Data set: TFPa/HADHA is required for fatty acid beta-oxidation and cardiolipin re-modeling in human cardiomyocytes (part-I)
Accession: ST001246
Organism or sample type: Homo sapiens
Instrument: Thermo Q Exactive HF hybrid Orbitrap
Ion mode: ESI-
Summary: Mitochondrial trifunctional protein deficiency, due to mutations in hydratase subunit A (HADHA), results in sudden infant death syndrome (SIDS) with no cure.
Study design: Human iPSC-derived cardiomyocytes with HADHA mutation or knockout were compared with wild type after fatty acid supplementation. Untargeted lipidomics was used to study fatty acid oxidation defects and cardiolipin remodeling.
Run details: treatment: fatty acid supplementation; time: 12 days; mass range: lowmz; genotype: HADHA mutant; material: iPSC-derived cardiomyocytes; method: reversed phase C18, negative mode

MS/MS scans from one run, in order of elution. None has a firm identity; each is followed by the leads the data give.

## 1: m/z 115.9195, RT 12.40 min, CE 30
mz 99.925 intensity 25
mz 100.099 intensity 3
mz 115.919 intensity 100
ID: Reads as inorganic or metal-containing ion. This scan alone may not settle the call. Estimated probability 0.78.

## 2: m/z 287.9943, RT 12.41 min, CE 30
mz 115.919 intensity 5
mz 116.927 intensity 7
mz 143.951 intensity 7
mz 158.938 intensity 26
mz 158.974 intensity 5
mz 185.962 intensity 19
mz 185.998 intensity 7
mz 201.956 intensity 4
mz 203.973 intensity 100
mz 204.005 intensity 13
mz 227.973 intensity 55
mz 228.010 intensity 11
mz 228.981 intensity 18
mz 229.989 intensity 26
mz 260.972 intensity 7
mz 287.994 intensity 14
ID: Reads as inorganic or metal-containing ion. Estimated probability 0.80. The spectrum may be mixed.

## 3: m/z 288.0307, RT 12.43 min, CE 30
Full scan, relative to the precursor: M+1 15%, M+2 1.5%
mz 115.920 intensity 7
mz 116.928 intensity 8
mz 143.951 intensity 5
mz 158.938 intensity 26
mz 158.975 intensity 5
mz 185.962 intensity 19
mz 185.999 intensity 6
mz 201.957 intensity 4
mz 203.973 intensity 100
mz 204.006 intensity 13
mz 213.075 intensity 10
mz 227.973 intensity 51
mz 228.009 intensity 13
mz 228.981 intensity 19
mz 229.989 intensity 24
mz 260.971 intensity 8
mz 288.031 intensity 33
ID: Reads as inorganic or metal-containing ion. Estimated probability 0.80.

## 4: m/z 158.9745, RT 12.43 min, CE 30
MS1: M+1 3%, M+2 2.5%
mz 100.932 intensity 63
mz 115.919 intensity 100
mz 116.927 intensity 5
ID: Reads as inorganic or metal-containing ion. Estimated probability 0.80.

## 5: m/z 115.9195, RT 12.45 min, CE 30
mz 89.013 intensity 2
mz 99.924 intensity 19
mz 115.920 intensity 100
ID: Reads as inorganic or metal-containing ion. This scan alone may not settle the call. Estimated probability 0.78.

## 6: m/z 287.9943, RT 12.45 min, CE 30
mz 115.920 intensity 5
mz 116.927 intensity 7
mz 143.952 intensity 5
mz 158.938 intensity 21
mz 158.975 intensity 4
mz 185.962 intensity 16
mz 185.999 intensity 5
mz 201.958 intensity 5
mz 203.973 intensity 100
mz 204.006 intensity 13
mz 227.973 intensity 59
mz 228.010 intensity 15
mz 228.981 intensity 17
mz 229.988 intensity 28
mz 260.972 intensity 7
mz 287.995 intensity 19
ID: Reads as inorganic or metal-containing ion. Estimated probability 0.80. The spectrum may be mixed.

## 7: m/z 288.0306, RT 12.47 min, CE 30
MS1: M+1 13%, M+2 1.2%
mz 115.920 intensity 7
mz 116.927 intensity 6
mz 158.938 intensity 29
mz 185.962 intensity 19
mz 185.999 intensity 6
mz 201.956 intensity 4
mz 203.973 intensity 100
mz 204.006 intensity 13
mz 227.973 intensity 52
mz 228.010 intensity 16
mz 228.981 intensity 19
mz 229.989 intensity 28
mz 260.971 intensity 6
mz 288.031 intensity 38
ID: Reads as inorganic or metal-containing ion. Estimated probability 0.80.

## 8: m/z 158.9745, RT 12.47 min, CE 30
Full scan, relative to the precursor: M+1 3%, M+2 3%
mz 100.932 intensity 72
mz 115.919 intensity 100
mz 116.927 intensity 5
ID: Reads as inorganic or metal-containing ion. Estimated probability 0.80.

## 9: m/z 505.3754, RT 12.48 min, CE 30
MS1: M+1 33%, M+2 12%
mz 87.007 intensity 4
mz 286.765 intensity 5
mz 331.269 intensity 18
mz 445.353 intensity 100 <C25H49O6- (C2H4O2 lost)>
ID: The ion is C27H53O8-. This scan alone may not settle the call. Estimated probability 0.93.

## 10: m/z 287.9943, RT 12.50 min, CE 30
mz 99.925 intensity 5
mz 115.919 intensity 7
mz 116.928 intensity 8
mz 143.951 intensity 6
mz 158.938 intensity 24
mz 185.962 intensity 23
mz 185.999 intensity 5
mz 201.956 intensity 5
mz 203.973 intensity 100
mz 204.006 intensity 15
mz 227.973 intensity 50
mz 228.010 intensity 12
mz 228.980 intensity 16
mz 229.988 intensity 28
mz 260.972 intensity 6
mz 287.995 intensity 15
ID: Reads as inorganic or metal-containing ion. Estimated probability 0.80. The spectrum may be mixed.

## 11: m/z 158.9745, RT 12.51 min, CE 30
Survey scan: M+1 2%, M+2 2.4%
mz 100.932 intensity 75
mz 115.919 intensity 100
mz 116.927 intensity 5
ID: Reads as inorganic or metal-containing ion. Estimated probability 0.80.

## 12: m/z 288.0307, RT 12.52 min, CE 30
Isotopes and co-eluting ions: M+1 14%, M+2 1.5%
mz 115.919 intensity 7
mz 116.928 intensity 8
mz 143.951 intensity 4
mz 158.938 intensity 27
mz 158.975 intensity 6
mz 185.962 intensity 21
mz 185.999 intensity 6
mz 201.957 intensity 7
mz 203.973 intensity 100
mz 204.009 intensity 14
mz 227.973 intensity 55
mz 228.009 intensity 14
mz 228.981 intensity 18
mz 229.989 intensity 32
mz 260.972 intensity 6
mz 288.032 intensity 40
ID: Reads as inorganic or metal-containing ion. Estimated probability 0.80.

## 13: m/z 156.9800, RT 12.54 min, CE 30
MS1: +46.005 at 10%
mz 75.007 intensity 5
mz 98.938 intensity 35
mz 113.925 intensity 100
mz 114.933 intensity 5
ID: Reads as inorganic or metal-containing ion. Estimated probability 0.80.

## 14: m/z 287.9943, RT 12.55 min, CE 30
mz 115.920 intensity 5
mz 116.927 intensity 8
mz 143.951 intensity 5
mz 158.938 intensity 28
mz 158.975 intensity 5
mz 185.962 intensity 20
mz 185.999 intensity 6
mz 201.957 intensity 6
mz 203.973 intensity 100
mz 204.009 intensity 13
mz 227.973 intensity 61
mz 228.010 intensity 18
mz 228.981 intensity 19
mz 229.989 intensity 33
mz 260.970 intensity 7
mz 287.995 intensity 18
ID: Reads as inorganic or metal-containing ion. Estimated probability 0.80. The spectrum may be mixed.

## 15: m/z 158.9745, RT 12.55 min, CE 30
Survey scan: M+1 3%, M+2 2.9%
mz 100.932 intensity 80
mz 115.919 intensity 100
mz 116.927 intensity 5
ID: Reads as inorganic or metal-containing ion. Estimated probability 0.80.

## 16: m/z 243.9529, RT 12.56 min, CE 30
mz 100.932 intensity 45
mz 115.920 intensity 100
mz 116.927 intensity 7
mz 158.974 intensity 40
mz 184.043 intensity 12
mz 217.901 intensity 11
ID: Reads as inorganic or metal-containing ion. Estimated probability 0.80.

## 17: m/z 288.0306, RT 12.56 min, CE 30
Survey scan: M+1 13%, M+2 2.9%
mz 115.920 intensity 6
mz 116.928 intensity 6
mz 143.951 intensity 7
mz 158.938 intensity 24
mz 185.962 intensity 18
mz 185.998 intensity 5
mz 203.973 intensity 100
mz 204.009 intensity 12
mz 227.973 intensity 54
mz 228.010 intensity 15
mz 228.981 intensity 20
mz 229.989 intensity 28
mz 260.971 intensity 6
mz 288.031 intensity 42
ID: Reads as inorganic or metal-containing ion. Estimated probability 0.80.

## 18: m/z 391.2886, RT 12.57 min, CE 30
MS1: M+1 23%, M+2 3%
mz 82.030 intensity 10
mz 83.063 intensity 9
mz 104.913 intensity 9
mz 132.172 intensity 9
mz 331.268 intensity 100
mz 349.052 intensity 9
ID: Ranked ion formulas (unconfirmed): C21H43O4S-, score 0.09. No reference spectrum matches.

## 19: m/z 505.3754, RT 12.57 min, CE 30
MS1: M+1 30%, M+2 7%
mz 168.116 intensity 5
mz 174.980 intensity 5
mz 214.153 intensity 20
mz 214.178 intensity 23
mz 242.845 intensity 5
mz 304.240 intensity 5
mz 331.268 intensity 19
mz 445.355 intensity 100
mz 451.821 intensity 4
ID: The ion is C27H53O8-. This scan alone may not settle the call.
